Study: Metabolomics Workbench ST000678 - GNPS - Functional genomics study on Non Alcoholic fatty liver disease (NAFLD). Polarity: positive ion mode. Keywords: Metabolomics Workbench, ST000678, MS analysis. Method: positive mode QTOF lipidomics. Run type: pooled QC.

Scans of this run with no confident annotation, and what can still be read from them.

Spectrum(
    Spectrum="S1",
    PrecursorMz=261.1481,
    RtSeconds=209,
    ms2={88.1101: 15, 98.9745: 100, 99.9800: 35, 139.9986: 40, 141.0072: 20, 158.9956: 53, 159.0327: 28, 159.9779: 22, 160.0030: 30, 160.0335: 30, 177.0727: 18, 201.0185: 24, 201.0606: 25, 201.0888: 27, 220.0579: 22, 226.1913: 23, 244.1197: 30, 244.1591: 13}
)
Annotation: Unknown.

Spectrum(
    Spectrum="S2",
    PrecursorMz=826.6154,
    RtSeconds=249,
    ms2={149.0242: (12, "C8H5O3+"), 184.0749: (8, "C12H10NO+"), 249.2041: (13, "C13H29O4+"), 278.2108: (9, "C17H28NO2+"), 293.1764: 5, 294.2067: (8, "C17H28NO3+"), 391.2824: (60, "C24H39O4+"), 408.3154: 5, 413.2635: 18, 419.3136: (32, "C26H43O4+"), 436.3418: (98, "C26H46NO4+"), 585.4613: 5, 641.5150: (14, "C41H69O5+"), 766.4332: 6, 766.4539: 5, 767.4822: 7, 808.5238: 9, 826.6036: 100}
)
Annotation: Tentative composition C50H84NO8+. Another ion of the same compound would help confirm this. (p = 0.66)

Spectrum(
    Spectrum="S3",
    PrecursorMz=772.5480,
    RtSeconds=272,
    ms2={124.9997: 1, 184.0726: (10, "C5H15NO4P+"), 522.3554: 1, 589.4696: 1, 713.4729: 1, 754.5322: (19, "C42H77NO8P+ (H2O lost)"), 754.5846: 2, 754.6035: 1, 755.5653: 1, 772.5474: (100, "precursor")}
)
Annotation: Tentatively the lipid PC 34:3;O (C42H78NO9P, [M+H]+). Another ion of the same compound would help confirm this. (p = 0.51)

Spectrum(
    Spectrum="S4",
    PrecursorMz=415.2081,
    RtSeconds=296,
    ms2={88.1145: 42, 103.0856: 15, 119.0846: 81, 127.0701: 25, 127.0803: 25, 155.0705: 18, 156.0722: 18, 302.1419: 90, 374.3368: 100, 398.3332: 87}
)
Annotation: Small ions: 155.0705 C8H11O3+, 103.0856 C4H11N2O+.

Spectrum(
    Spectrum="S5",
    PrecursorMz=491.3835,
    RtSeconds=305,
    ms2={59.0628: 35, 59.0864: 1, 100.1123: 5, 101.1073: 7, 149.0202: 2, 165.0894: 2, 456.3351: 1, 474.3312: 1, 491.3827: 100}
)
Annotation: Small ions: 101.1073 C5H13N2+, 100.1123 C6H14N+.

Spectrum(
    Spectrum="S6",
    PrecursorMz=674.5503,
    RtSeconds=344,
    ms2={238.2498: 1, 256.2615: (6, "C16H34NO+"), 274.2681: 2, 284.2914: 2, 302.3075: 2, 476.4634: 2, 476.4925: 2, 494.4908: (74, "C32H64NO2+"), 512.5022: (100, "C32H66NO3+"), 533.4547: 6, 639.4753: 1, 674.5565: (57, "precursor")}
)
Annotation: Probably HexCer 32:0;O2, C38H75NO8, as [M+H]+. (p = 0.72)

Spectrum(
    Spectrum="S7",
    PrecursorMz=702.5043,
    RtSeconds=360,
    ms2={184.0730: (15, "C5H15NO4P+"), 280.2585: 1, 561.4859: (100, "C36H65O4+")}
)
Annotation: Tentative composition C38H73NO8P+. Class: Glycerophospholipids. (p = 0.89)

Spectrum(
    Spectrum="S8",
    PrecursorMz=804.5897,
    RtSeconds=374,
    ms2={184.0739: (18, "C5H15NO4P+"), 604.5310: 3, 621.4827: 19, 662.5165: 2, 663.5225: 10, 721.5770: 1, 745.4742: 19, 746.5640: (100, "C45H79O6P+•"), 758.5668: 4, 759.5753: 4, 759.6005: 1, 782.5557: 2, 783.5737: 2, 787.5765: 1}
)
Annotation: Tentative composition C47H83NO7P+.

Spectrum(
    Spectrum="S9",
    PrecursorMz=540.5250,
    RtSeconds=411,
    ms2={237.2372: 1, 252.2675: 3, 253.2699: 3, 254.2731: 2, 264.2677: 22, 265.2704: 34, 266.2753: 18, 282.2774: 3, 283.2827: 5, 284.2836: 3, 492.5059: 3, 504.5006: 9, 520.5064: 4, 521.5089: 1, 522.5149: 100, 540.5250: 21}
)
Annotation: Composition C34H68NO3+; not identified further. The selected precursor is its M+2 isotope peak.

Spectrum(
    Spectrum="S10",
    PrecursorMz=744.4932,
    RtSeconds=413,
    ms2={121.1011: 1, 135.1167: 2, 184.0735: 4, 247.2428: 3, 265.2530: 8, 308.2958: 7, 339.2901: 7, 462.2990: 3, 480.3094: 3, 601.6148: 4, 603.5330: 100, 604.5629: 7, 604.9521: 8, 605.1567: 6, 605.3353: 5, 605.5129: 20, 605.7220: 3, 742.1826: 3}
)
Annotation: Ranked ion formulas (unconfirmed): C43H71NO7P+ (66% of fragment height).

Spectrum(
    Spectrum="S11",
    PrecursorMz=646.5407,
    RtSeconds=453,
    ms2={262.2531: (10, "C18H32N+"), 264.2659: 5, 285.2240: 3, 299.2569: (14, "C18H35O3+"), 311.2582: (6, "C19H35O3+"), 313.2666: 5, 325.2730: (10, "C20H37O3+"), 327.2894: (7, "C20H39O3+"), 327.3041: (2, "C24H39+"), 337.2737: (7, "C21H37O3+"), 339.2793: 4, 375.2843: 2, 387.2927: 5, 610.5908: 7, 611.5068: (15, "C40H67O4+ (H2O + NH3 lost)"), 628.6042: 34, 629.5127: (21, "C40H69O5+ (NH3 lost)"), 646.5382: (100, "precursor")}
)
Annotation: Composition C40H72NO5+; not identified further. (p = 0.98)

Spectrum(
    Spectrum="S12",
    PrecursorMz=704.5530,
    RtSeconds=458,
    ms2={104.1118: 6, 124.9981: 5, 184.0744: (38, "C12H10NO+"), 185.0812: (16, "C9H13O4+"), 257.2481: (16, "C16H33O2+"), 285.2341: 7, 313.2731: (100, "C19H37O3+"), 335.2947: (10, "C22H39O2+"), 339.2975: 10, 392.2659: 6, 392.2943: (73, "C20H43NO4P+"), 420.3175: 20, 436.2859: 22, 563.5281: 27, 563.5529: 14, 669.5403: 7, 669.5841: 7, 687.5674: 15}
)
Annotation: Tentative composition C39H79NO7P+. A better scan would help confirm this. (p = 0.88)

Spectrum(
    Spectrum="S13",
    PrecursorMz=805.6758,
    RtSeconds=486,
    ms2={143.1558: 4, 184.0728: (100, "C5H15NO4P+"), 185.0762: 27, 186.0770: 11, 608.5726: 5, 664.5710: 5, 762.5488: 12}
)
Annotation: Tentative composition C45H94N2O7P+. (p = 0.74)

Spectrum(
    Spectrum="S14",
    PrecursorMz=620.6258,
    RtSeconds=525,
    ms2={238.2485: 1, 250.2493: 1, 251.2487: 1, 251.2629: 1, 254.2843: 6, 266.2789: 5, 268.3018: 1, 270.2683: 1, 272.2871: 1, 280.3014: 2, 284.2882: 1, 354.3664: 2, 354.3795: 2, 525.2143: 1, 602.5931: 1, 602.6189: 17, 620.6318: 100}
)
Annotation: Tentative composition C41H80NO2+. The selected precursor is its M+2 isotope peak.

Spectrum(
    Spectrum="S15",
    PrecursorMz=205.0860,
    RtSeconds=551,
    ms2={63.9294: 2, 65.0407: 2, 93.0344: 3, 119.9802: 3, 121.0271: 9, 122.9405: 8, 127.9615: 1, 130.0683: 1, 146.0929: 2, 149.0234: (100, "C8H5O3+ (C4H8 lost)"), 162.1230: 2, 163.9676: 18, 169.9626: 2, 169.9777: 1, 170.0853: 4, 170.9647: 2, 188.0860: 2, 205.0840: (4, "precursor")}
)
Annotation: [M+H-H2O]+ of C12H14O4; probably Monobutyl phthalate, CCCCOC(=O)c1ccccc1C(=O)O or a near isomer. (p = 0.82).
Candidates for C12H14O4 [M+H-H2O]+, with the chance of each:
- Monobutyl phthalate, CCCCOC(=O)c1ccccc1C(=O)O: 0.39
- other: 0.61
